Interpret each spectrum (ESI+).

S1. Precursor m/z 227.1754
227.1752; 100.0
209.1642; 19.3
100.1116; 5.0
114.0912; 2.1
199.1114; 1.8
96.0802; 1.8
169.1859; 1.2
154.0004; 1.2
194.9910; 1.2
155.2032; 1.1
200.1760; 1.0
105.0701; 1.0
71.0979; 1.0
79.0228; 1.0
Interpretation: C12H23N2O2+; most likely C12H22N2O2 as [M+H]+. No structure assigned. (p = 0.89). RT 933 s.
Structure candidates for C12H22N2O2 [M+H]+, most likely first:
- 1,8-diazacyclotetradeca-7,14-diene-7,14-diol, OC1=NCCCCCC(O)=NCCCCC1 0.42
- 1,8-diazacyclotetradecane-2,7-dione, O=C1CCCCC(=O)NCCCCCCN1 0.11
- 6-(3,4,5,6-tetrahydro-2H-azepin-7-ylamino)hexanoic acid, O=C(O)CCCCCNC1=NCCCCC1 0.06
- not listed 0.41
Assigned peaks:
- 96.0802: C6H10N+
- 100.1116: C6H14N+
- 105.0701: C8H9+
- 114.0912: C6H12NO+
- 209.1642: C12H21N2O+
- 227.1752: precursor

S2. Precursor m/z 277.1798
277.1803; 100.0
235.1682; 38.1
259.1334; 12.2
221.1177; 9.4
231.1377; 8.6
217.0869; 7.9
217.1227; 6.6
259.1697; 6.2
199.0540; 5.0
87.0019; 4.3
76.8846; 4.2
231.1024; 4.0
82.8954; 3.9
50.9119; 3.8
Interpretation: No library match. No confident formula. Precursor loses C2H2O to 235.1682, C2H6O to 231.1377. RT 919 s.

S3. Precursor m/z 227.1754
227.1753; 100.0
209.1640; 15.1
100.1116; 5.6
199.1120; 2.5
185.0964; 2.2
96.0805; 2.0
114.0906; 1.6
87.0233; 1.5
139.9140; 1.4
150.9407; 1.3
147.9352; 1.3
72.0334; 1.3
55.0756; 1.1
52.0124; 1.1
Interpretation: C12H23N2O2+; most likely C12H22N2O2 as [M+H]+. No structure assigned. (p = 0.74). RT 910 s.
Structure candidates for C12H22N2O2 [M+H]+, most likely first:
- 1,8-diazacyclotetradeca-7,14-diene-7,14-diol, OC1=NCCCCCC(O)=NCCCCC1 0.19
- 1,8-diazacyclotetradecane-2,7-dione, O=C1CCCCC(=O)NCCCCCCN1 0.05
- not listed 0.76
Assigned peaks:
- 96.0805: C6H10N+
- 100.1116: C6H14N+
- 114.0906: C6H12NO+
- 209.1640: C12H21N2O+
- 227.1753: precursor

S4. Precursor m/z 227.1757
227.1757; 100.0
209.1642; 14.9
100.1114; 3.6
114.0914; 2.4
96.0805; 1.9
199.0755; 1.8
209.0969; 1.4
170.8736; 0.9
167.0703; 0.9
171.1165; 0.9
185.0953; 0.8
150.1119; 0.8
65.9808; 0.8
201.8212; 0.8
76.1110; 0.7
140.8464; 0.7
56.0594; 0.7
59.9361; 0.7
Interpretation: Composition C12H23N2O2+; not identified further. A better scan would help confirm this. (p = 0.97). RT 947 s.
Assigned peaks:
- 96.0805: C6H10N+
- 100.1114: C6H14N+
- 114.0914: C6H12NO+
- 209.1642: C12H21N2O+
- 227.1757: precursor

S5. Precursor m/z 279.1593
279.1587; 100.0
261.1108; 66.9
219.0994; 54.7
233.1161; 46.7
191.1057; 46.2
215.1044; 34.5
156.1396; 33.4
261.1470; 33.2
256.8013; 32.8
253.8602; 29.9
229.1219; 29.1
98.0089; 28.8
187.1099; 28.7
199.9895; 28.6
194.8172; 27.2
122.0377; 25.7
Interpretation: Best ion formula, uncertain: C16H23O4+. RT 937 s.

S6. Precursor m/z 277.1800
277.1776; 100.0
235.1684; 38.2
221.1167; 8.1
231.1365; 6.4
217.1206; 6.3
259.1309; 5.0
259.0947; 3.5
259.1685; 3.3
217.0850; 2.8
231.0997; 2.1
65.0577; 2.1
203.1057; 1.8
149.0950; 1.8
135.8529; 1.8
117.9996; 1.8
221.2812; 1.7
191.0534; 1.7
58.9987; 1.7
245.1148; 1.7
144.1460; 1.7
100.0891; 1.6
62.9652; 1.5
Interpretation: Composition C17H25O3+; not identified further. A better scan would help confirm this. (p = 0.97). RT 905 s.
Assigned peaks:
- 149.0950: C10H13O+
- 203.1057: C13H15O2+
- 217.1206: C14H17O2+
- 221.1167: C13H17O3+
- 231.1365: C15H19O2+
- 235.1684: C15H23O2+
- 259.1685: C17H23O2+
- 277.1776: precursor

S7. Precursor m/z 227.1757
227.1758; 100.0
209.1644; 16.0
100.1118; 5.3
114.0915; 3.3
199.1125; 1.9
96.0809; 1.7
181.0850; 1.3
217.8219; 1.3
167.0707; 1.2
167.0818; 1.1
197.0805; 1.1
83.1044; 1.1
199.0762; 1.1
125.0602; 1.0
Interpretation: C12H23N2O2+; most likely C12H22N2O2 as [M+H]+. No structure assigned. A better scan would help confirm this. (p = 0.72). RT 923 s.
Structure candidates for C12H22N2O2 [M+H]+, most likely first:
- 1,8-diazacyclotetradeca-7,14-diene-7,14-diol, OC1=NCCCCCC(O)=NCCCCC1 0.20
- 1,8-diazacyclotetradecane-2,7-dione, O=C1CCCCC(=O)NCCCCCCN1 0.04
- not listed 0.76
Assigned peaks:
- 96.0809: C6H10N+
- 100.1118: C6H14N+
- 114.0915: C6H12NO+
- 209.1644: C12H21N2O+
- 227.1758: precursor

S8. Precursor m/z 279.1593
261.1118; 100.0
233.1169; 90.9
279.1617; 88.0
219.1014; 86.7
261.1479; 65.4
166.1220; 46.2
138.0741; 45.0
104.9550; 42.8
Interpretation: Best ion formula, uncertain: C16H23O4+. (p = 0.80). RT 924 s.
Structure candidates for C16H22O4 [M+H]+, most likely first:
- 2-hydroxy-4-methoxy-6-pentyl-3-prop-2-enylbenzoic acid, C=CCc1c(OC)cc(CCCCC)c(C(=O)O)c1O 0.12
- not listed 0.88
Assigned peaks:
- 219.1014: C13H15O3+
- 233.1169: C14H17O3+
- 261.1479: C16H21O3+

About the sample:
Source given for the study: environmental samples
MS platform: LTQ Orbitrap Elite
Sample metadata: site: Imperial Beach; setting: pier ocean water; method: LC-MS/MS positive mode, LTQ Orbitrap Elite; material: seawater or river water; latitude and longitude as deposited: 32.58 N, 117.14 W; extract: PPL solid-phase extraction
Study: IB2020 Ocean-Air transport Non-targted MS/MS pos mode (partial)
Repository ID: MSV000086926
